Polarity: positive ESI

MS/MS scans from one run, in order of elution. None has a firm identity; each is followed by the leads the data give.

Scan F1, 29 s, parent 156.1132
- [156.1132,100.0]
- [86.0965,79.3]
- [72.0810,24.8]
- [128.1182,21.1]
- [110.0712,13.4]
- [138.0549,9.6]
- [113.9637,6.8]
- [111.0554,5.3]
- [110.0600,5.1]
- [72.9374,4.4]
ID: Losses from the precursor: CO to 128.1182, C2H6O to 110.0712. Fragment formulas: 128.1182 C6H14N3+, 110.0712 C5H8N3+, 86.0965 C5H12N+, 72.0810 C4H10N+. Ion C7H14N3O+, likely [M+H]+ of C7H13N3O; structure open. (p = 0.83)

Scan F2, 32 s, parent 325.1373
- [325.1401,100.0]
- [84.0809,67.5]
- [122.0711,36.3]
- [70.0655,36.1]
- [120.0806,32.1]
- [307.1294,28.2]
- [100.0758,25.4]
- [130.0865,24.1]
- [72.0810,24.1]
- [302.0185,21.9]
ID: Low-mass fragments fit 122.0711 C6H8N3+, 120.0806 C8H10N+, 100.0758 C5H10NO+, 84.0809 C5H10N+, 70.0655 C4H8N+. Formula candidates: C13H22N2NaO6+ (76% of fragment height).

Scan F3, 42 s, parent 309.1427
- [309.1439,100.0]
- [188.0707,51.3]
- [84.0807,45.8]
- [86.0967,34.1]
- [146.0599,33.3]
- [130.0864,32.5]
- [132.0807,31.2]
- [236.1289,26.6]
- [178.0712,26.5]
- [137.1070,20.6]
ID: Best ion formula, uncertain: C13H22N2NaO5+. Another ion of the same compound would help confirm this. (p = 0.83)

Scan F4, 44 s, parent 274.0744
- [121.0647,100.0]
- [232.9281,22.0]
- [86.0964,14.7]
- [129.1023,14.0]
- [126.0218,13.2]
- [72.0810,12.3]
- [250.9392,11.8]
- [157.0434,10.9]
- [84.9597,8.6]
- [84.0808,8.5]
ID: Ion C11H16NO5S+, likely [M+H]+ of C11H15NO5S; structure open. A better scan would help confirm this. (p = 0.93).
Ranked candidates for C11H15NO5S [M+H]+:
  O=C(CCc1cccc(O)c1)NCCS(=O)(=O)O (in silico): 17%
  none of these: 83%

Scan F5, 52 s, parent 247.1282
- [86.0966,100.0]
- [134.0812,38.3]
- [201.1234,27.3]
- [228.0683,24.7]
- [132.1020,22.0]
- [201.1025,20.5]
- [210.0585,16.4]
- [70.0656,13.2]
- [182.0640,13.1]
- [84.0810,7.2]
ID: Losses from the precursor: CH2O2 to 201.1234. Main product ions: 201.1234 C9H17N2O3+, 134.0812 C5H12NO3+, 132.1020 C6H14NO2+, 86.0966 C5H12N+. Ion C10H19N2O5+, likely [M+H]+ of C10H18N2O5; structure open. Likely class: Carboxylic acids and derivatives. (p = 0.82)

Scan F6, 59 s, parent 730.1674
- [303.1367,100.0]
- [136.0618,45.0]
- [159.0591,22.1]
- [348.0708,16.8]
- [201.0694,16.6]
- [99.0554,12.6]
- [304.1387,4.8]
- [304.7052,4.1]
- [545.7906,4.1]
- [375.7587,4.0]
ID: Likely 3'-dephospho-acetyl-coenzyme A, CC(=O)SCCNC(=O)CCNC(=O)C(O)C(C)(C)COP(=O)(O)OP(=O)(O)OCC1OC(n2cnc3c(N)ncnc32)C(O)C1O (C23H37N7O14P2S, [M+H]+). Likely class: Fatty Acyls. (p = 0.71).
Ranked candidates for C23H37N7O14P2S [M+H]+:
  3'-dephospho-acetyl-coenzyme A, CC(=O)SCCNC(=O)CCNC(=O)C(O)C(C)(C)COP(=O)(O)OP(=O)(O)OCC1OC(n2cnc3c(N)ncnc32)C(O)C1O: 71%
  none of these: 29%

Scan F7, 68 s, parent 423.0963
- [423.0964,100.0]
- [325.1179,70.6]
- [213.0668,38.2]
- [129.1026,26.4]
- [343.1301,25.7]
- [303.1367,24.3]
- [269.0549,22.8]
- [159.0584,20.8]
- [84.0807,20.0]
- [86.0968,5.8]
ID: Losses from the precursor: HPO3 to 343.1301. Assigned ions: 343.1301 C13H24N2NaO5S+, 325.1179 C13H22N2NaO4S+, 159.0584 C6H11N2OS+, 129.1026 C6H13N2O+, 86.0968 C5H12N+, 84.0807 C5H10N+. Likely S-acetylphosphopantotheine, CC(=O)SCCNC(=O)CCNC(=O)C(O)C(C)(C)COP(=O)(O)O (C13H25N2O8PS, [M+Na]+). (p = 0.71).
Ranked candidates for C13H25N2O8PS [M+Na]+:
  S-acetylphosphopantotheine, CC(=O)SCCNC(=O)CCNC(=O)C(O)C(C)(C)COP(=O)(O)O: 71%
  none of these: 29%

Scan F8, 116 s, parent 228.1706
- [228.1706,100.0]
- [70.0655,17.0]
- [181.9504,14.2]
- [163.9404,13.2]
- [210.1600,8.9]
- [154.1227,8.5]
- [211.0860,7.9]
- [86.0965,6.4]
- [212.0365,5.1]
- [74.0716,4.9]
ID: Losses from the precursor: H2O to 210.1600. Fragments: 210.1600 C11H20N3O+, 70.0655 C4H8N+. Best ion formula, uncertain: C11H22N3O2+. (p = 0.55)

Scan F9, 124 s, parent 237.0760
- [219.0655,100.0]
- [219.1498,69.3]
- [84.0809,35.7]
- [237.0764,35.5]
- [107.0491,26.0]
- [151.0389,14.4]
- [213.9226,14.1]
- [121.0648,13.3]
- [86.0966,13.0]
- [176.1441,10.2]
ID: Losses from the precursor: H2O to 219.0655. Low-mass fragments fit 107.0491 C7H7O+, 86.0966 C5H12N+, 84.0809 C5H10N+.

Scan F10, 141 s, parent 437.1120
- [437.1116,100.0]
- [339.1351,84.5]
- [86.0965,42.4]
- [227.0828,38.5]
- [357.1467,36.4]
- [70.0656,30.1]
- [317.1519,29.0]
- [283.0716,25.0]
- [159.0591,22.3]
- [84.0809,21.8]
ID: Losses from the precursor: HPO3 to 357.1467, H3PO4 to 339.1351. Tentatively CCC(=O)SCCNC(=O)CCNC(=O)C(O)C(C)(C)COP(=O)(O)O (C14H27N2O8PS, [M+Na]+). Likely class: Carboxylic acids and derivatives. Another ion of the same compound would help confirm this. (p = 0.70)

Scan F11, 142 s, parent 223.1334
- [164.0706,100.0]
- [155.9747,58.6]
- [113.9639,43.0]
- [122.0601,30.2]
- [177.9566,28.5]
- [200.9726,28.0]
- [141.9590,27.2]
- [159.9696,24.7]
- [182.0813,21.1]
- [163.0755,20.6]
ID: No confident match or formula.

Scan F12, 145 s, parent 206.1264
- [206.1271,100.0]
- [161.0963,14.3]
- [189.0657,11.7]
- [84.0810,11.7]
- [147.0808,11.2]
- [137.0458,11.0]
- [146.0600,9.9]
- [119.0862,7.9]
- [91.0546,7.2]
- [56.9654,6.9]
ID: Best ion formula, uncertain: C9H17N3NaO+. Another ion of the same compound would help confirm this.

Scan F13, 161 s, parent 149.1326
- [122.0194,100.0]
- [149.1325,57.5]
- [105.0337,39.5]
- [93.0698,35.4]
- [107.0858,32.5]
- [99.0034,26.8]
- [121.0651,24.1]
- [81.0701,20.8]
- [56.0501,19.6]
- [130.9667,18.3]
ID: Losses from the precursor: C3H6 to 107.0858, C4H8 to 93.0698, C5H8 to 81.0701. Main product ions: 107.0858 C8H11+, 93.0698 C7H9+, 81.0701 C6H9+. Ion formula C11H17+; adduct and structure open.

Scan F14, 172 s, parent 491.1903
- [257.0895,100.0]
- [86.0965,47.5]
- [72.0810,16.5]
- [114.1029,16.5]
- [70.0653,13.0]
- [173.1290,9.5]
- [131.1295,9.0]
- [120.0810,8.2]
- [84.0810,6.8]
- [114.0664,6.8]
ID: Peaks explained: 114.1029 C5H12N3+, 86.0965 C5H12N+, 72.0810 C4H10N+. Best ion formula, uncertain: C24H28N4NaO6+. (p = 0.66)

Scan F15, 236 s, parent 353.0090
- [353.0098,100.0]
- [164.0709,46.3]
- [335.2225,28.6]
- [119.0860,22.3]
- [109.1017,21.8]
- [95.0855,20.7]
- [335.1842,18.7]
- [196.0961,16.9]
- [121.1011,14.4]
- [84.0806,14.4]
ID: Low-mass fragments fit 121.1011 C9H13+, 119.0860 C9H11+, 109.1017 C8H13+, 95.0855 C7H11+, 84.0806 C5H10N+.

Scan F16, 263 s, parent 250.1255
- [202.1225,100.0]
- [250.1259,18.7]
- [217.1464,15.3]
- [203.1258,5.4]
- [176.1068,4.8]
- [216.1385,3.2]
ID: Losses from the precursor: CH4S to 202.1225. Formula candidates: C14H20NOS+ (73% of fragment height). If right, neutral C14H19NOS, [M+H]+. If C14H20NOS+: fragment formulas: 202.1225 C13H16NO+, 176.1068 C11H14NO+.

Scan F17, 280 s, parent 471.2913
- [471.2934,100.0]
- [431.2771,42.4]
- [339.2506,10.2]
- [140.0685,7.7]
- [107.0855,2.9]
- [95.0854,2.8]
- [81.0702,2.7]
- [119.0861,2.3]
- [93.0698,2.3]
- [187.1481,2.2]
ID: Losses from the precursor: C5H8O4 to 339.2506. Low-mass fragments fit 119.0861 C9H11+, 107.0855 C8H11+, 95.0854 C7H11+, 93.0698 C7H9+, 81.0702 C6H9+.

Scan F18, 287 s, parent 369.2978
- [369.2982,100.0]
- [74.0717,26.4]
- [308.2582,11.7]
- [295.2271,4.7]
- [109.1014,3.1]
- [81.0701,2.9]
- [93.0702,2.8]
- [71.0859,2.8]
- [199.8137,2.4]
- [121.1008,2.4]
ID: Low-mass fragments fit 109.1014 C8H13+, 93.0702 C7H9+, 81.0701 C6H9+, 74.0717 C2H8N3+, 71.0859 C5H11+.

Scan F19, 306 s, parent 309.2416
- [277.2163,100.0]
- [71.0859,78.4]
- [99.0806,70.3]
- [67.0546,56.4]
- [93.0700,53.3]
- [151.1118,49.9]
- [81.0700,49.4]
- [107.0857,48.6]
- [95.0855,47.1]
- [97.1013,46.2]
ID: Losses from the precursor: CH4O to 277.2163. Peaks explained: 277.2163 C18H29O2+, 71.0859 C5H11+. A weak lead: FA 18:3;O methyl ester, C19H32O3, [M+H]+. (p = 0.63)

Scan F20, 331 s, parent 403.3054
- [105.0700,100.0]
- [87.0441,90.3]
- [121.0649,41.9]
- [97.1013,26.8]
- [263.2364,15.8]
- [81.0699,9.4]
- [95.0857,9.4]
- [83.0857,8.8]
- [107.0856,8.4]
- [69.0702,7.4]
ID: Formula candidates: C22H43O6+ (85% of fragment height). If right, neutral C22H42O6, [M+H]+. If C22H43O6+: fragments: 121.0649 C8H9O+, 105.0700 C8H9+, 87.0441 C4H7O2+.

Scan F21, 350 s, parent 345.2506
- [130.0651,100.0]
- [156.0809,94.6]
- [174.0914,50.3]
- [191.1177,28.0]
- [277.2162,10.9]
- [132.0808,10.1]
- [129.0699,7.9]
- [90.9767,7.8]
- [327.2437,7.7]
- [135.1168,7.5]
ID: Low-mass fragments fit 135.1168 C10H15+, 132.0808 C9H10N+, 130.0651 C9H8N+, 129.0699 C10H9+.

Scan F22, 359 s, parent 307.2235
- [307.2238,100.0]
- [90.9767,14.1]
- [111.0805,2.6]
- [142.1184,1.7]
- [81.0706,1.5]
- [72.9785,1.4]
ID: Best ion formula, uncertain: C17H32NaO3+. Another ion of the same compound would help confirm this.

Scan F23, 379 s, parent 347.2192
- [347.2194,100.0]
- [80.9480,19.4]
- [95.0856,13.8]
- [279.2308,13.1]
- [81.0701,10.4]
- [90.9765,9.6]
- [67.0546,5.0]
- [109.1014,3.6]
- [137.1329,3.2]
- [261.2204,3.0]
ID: Losses from the precursor: C3H2O3 to 261.2204. Best ion formula, uncertain: C19H32NaO4+. Another ion of the same compound would help confirm this. (p = 0.81)

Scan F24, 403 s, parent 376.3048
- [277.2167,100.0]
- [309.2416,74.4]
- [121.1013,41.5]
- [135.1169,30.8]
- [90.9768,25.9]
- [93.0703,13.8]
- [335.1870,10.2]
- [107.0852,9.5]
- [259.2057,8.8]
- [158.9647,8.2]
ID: Fragments: 309.2416 C19H33O3+, 277.2167 C18H29O2+, 121.1013 C9H13+. Best ion formula, uncertain: C20H42NO5+. (p = 0.55)
